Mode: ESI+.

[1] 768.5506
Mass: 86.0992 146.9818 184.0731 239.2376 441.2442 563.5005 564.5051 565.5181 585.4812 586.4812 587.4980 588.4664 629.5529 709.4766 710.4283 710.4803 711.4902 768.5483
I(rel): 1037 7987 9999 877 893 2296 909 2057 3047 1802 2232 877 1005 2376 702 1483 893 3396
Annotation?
Tentative composition C43H79NO8P+. Estimated probability 0.52. It comes off at 341 s.
Peaks:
  m/z 184.0731 C5H15NO4P+
  m/z 563.5005 C36H67O4+
  m/z 565.5181 C36H69O4+
  m/z 586.4812 C37H64NO4+
  m/z 709.4766 C40H70O8P+ (C3H9N lost)
  m/z 711.4902 C40H72O8P+ (C3H7N lost)
  m/z 768.5483 precursor

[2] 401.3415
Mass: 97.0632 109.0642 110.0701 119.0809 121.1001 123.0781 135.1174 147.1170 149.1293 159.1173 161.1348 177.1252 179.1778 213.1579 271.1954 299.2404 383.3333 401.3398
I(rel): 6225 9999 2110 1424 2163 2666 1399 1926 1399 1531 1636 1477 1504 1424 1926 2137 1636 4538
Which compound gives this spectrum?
Ion formula C27H45O2+; adduct and structure open. It comes off at 342 s.

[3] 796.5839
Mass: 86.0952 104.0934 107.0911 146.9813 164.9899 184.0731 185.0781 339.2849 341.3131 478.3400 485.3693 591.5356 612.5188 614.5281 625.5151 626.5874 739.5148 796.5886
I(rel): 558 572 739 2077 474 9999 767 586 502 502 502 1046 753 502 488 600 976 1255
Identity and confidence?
Tentative composition C45H83NO8P+. It comes off at 349 s.
Peaks:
  m/z 86.0952 C5H12N+
  m/z 184.0731 C5H15NO4P+
  m/z 591.5356 C41H69NO+•
  m/z 614.5281 C43H68NO+
  m/z 796.5886 precursor

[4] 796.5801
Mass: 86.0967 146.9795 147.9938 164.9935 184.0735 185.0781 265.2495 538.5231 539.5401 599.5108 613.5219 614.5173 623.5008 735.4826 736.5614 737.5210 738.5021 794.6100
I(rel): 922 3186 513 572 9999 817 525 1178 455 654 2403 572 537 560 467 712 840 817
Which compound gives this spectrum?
Ion formula C45H83NO8P+; adduct and structure open. This scan alone may not settle the call. It comes off at 354 s.

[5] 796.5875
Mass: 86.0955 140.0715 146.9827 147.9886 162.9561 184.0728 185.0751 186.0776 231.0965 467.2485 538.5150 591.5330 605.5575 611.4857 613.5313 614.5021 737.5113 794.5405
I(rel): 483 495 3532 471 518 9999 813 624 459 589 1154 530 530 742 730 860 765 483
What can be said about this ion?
Tentative composition C45H83NO8P+. It comes off at 355 s.
Peaks:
  m/z 86.0955 C5H12N+
  m/z 146.9827 C4H4O4P+
  m/z 184.0728 C5H15NO4P+
  m/z 538.5150 C34H68NO3+
  m/z 591.5330 C38H71O4+

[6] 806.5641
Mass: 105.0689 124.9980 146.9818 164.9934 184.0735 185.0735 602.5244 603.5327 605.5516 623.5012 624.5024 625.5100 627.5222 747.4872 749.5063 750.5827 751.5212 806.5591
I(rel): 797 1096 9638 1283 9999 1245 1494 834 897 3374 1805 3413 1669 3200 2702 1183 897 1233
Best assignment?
Tentative composition C46H81NO8P+. It comes off at 357 s.

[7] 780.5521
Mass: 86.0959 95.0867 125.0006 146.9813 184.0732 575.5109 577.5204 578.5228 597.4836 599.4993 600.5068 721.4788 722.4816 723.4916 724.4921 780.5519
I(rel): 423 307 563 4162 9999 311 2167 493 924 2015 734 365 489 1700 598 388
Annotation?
Tentative composition C42H80NNaO8P+. Estimated probability 0.62. It comes off at 357 s.
Peaks:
  m/z 86.0959 C5H12N+
  m/z 146.9813 C2H5NaO4P+
  m/z 577.5204 C40H67NO+•
  m/z 723.4916 C39H73NaO8P+ (C3H7N lost)
  m/z 780.5519 precursor

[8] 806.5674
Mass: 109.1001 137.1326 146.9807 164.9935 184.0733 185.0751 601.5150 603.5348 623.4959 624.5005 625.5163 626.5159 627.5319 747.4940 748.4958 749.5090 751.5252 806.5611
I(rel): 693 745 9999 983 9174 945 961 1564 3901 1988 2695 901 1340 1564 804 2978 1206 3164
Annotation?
Ion formula C46H81NO8P+; adduct and structure open. Estimated probability 0.95. It comes off at 360 s.
Peaks:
  m/z 109.1001 C8H13+
  m/z 137.1326 C10H17+
  m/z 164.9935 C4H6O5P+
  m/z 184.0733 C5H15NO4P+
  m/z 601.5150 C39H69O4+
  m/z 603.5348 C42H69NO+•
  m/z 623.4959 C34H72O7P+
  m/z 625.5163 C41H69O4+
  m/z 627.5319 C41H71O4+
  m/z 747.4940 C43H72O8P+ (C3H9N lost)
  m/z 749.5090 C43H74O8P+ (C3H7N lost)
  m/z 751.5252 C43H76O8P+ (C3H5N lost)
  m/z 806.5611 precursor

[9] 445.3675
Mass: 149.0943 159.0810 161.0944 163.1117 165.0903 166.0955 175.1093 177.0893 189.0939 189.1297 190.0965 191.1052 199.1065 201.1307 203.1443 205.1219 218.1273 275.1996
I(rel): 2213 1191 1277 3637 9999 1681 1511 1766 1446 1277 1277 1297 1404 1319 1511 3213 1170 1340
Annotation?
Ion C29H49O3+, likely [M+H]+ of C29H48O3; structure open. Estimated probability 0.76. It comes off at 361 s.
Peaks:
  m/z 161.0944 C11H13O+
  m/z 163.1117 C11H15O+
  m/z 165.0903 C10H13O2+
  m/z 177.0893 C11H13O2+
  m/z 191.1052 C12H15O2+
  m/z 205.1219 C13H17O2+
  m/z 275.1996 C18H27O2+

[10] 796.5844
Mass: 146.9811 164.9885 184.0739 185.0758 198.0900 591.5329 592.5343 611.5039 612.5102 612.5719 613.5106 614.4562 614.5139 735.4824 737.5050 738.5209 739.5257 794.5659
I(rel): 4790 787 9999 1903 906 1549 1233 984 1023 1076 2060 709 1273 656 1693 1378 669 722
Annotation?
Ion C45H83NO8P+, likely [M+H]+ of C45H82NO8P; structure open. Likely class: Glycerophospholipids. Estimated probability 0.90. It comes off at 363 s.
Peaks:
  m/z 184.0739 C12H10NO+
  m/z 198.0900 C13H12NO+
  m/z 591.5329 C38H71O4+

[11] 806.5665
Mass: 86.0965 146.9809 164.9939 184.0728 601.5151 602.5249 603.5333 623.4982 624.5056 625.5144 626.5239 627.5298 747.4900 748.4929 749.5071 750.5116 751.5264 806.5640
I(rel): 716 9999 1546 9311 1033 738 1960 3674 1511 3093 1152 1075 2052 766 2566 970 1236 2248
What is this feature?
Ion formula C46H81NO8P+; adduct and structure open. Estimated probability 0.95. It comes off at 364 s.
Peaks:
  m/z 86.0965 C5H12N+
  m/z 164.9939 C4H6O5P+
  m/z 184.0728 C5H15NO4P+
  m/z 601.5151 C39H69O4+
  m/z 603.5333 C39H71O4+
  m/z 626.5239 C37H73NO4P+
  m/z 627.5298 C41H71O4+
  m/z 747.4900 C43H72O8P+ (C3H9N lost)
  m/z 749.5071 C43H74O8P+ (C3H7N lost)
  m/z 806.5640 precursor

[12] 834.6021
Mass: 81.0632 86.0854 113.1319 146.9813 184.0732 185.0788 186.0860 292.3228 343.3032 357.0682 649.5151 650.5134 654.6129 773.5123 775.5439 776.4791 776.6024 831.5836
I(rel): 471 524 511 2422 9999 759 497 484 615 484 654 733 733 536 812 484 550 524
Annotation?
Tentative composition C48H85NO8P+. Likely class: Glycerophospholipids. Estimated probability 0.66. It comes off at 370 s.
Peaks:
  m/z 113.1319 C8H17+
  m/z 184.0732 C5H15NO4P+
  m/z 650.5134 C42H68NO4+

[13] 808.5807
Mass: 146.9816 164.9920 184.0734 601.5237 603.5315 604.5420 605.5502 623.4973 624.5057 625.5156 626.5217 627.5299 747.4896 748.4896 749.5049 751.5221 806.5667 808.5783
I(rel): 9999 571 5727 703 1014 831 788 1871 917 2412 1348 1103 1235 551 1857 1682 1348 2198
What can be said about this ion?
A weak lead: PC 36:2, C44H84NO8P, [M+Na]+. This scan alone may not settle the call. Estimated probability 0.54. It comes off at 371 s.
Peaks:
  m/z 146.9816 C2H5NaO4P+
  m/z 164.9920 C2H7NaO5P+
  m/z 624.5057 C35H72NNaO4P+
  m/z 626.5217 C35H74NNaO4P+
  m/z 749.5049 C41H75NaO8P+ (C3H9N lost)
  m/z 751.5221 C41H77NaO8P+ (C3H7N lost)
  m/z 808.5783 precursor

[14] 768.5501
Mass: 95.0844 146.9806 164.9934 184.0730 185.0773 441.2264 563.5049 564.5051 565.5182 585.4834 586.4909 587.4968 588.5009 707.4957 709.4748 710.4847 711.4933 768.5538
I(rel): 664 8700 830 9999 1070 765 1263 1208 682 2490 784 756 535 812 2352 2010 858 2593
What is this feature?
Tentative composition C43H79NO8P+. Estimated probability 0.52. It comes off at 373 s.
Peaks:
  m/z 95.0844 C7H11+
  m/z 164.9934 C4H6O5P+
  m/z 184.0730 C5H15NO4P+
  m/z 563.5049 C39H65NO+•
  m/z 565.5182 C36H69O4+
  m/z 585.4834 C38H65O4+
  m/z 707.4957 C41H72O7P+ (C2H7NO lost)
  m/z 709.4748 C40H70O8P+ (C3H9N lost)
  m/z 710.4847 C40H71O8P+•
  m/z 711.4933 C40H72O8P+ (C3H7N lost)
  m/z 768.5538 precursor

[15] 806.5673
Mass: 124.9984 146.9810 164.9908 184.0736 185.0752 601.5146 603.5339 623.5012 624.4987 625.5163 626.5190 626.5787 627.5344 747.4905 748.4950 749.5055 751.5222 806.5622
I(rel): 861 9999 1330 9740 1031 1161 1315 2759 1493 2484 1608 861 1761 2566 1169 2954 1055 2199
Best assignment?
Ion formula C46H81NO8P+; adduct and structure open. It comes off at 374 s.

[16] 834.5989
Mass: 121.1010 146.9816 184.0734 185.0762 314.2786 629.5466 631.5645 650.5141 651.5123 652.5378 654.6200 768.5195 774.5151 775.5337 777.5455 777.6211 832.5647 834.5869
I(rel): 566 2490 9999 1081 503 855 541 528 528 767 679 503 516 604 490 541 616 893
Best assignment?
Probably PC 40:6, C48H84NO8P, as [M+H]+. Estimated probability 0.89. It comes off at 376 s.
Peaks:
  m/z 121.1010 C9H13+
  m/z 184.0734 C5H15NO4P+
  m/z 629.5466 C41H73O4+
  m/z 631.5645 C41H75O4+
  m/z 651.5123 C46H67O2+

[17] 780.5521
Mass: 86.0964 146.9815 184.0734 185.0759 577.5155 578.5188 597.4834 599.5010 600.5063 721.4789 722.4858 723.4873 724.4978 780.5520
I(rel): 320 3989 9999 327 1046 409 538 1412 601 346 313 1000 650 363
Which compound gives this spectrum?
Tentative composition C42H80NNaO8P+. Estimated probability 0.62. It comes off at 381 s.
Peaks:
  m/z 146.9815 C2H5NaO4P+
  m/z 599.5010 C39H67O4+
  m/z 780.5520 precursor

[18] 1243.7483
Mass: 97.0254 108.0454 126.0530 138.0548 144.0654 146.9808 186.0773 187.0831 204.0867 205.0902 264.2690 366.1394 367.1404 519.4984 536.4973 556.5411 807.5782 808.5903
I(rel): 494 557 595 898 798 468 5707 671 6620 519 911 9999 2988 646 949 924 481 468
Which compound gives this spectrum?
[M+H]+ of C60H110N2O24; a weak lead is iGb4Cer t18:0/16:1, CCCCCCC=CCCCCCCCC(=O)NC(COC1OC(CO)C(OC2OC(CO)C(O)C(OC3OC(CO)C(O)C(OC4OC(CO)C(O)C(O)C4NC(C)=O)C3O)C2O)C(O)C1O)C(O)C(O)CCCCCCCCCCCCCC or something close to it. Likely class: Sphingolipids. This scan alone may not settle the call. Estimated probability 0.51. It comes off at 381 s.
Peaks:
  m/z 138.0548 C7H8NO2+
  m/z 144.0654 C6H10NO3+
  m/z 186.0773 C11H10N2O+•
  m/z 807.5782 C43H83O13+
  m/z 808.5903 C46H82NO10+

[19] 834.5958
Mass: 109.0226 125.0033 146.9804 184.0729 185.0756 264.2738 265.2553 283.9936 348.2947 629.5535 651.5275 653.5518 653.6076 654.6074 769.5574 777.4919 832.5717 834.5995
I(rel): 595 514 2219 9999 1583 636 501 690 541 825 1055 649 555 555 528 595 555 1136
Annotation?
Ion C48H85NO8P+, likely [M+H]+ of C48H84NO8P; structure open. This scan alone may not settle the call. Estimated probability 0.88. It comes off at 389 s.
Peaks:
  m/z 184.0729 C5H15NO4P+
  m/z 283.9936 C10H7NO7P+
  m/z 651.5275 C36H76O7P+
  m/z 834.5995 precursor

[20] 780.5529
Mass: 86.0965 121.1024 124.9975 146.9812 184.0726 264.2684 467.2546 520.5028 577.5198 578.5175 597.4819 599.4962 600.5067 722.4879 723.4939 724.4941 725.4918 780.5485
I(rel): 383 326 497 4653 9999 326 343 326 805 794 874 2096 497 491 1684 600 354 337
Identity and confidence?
Tentative composition C42H80NNaO8P+. Likely class: Glycerophospholipids. Estimated probability 0.62. It comes off at 390 s.
Peaks:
  m/z 146.9812 C2H5NaO4P+
  m/z 599.4962 C37H68NaO4+
  m/z 780.5485 precursor

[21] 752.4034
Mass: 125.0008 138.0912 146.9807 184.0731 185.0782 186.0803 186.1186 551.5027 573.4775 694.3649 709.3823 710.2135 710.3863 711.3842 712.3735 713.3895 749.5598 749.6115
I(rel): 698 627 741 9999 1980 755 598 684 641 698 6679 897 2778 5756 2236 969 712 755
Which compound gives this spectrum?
By mass alone: 138.0912 C8H12NO+. No confident formula. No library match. It comes off at 394 s.

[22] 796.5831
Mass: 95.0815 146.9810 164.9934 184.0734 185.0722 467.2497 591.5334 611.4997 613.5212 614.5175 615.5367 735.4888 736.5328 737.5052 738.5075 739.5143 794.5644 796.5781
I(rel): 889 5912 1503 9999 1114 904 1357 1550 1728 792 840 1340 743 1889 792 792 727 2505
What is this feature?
Tentative composition C45H83NO8P+. It comes off at 395 s.
Peaks:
  m/z 164.9934 C4H6O5P+
  m/z 184.0734 C5H15NO4P+
  m/z 591.5334 C38H71O4+
  m/z 613.5212 C43H67NO+•
  m/z 796.5781 precursor

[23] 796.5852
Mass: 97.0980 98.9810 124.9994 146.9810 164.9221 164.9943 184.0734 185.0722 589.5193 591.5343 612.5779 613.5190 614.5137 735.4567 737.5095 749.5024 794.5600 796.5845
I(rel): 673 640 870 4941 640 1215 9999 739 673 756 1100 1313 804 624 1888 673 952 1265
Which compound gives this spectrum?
Ion C45H83NO8P+, likely [M+H]+ of C45H82NO8P; structure open. This scan alone may not settle the call. Estimated probability 0.83. It comes off at 397 s.
Peaks:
  m/z 124.9994 C2H6O4P+
  m/z 164.9943 C4H6O5P+
  m/z 184.0734 C5H15NO4P+
  m/z 613.5190 C43H67NO+•
  m/z 614.5137 C39H68NO4+
  m/z 737.5095 C42H74O8P+ (C3H9N lost)
  m/z 796.5845 precursor

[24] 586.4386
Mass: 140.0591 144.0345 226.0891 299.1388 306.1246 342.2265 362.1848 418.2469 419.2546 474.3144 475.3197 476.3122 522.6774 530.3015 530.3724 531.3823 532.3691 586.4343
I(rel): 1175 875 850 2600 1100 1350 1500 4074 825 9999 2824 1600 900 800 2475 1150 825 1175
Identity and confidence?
Tentative composition C36H61NO3P+. This scan alone may not settle the call. It comes off at 411 s.

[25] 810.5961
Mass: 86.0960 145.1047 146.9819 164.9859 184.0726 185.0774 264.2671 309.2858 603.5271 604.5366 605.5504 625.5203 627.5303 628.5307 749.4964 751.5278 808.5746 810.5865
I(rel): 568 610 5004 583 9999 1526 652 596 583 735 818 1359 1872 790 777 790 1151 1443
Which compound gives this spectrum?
Tentative composition C44H86NNaO8P+. Estimated probability 0.76. It comes off at 413 s.
Peaks:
  m/z 86.0960 C5H12N+
  m/z 146.9819 C2H5NaO4P+
  m/z 264.2671 C18H34N+
  m/z 810.5865 precursor

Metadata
Sample origin: Mus musculus
Instrument: impact
Study design: Fecal metabolomics of ApoE knockout mice kept under normal oxygen or hypoxia, with some animals also given antibiotics. The design tests how hypoxia and antibiotic treatment change the fecal metabolome.
Sample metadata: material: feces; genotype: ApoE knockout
Data set: ApoE-Knockout Mice Hypoxia Antibiotics
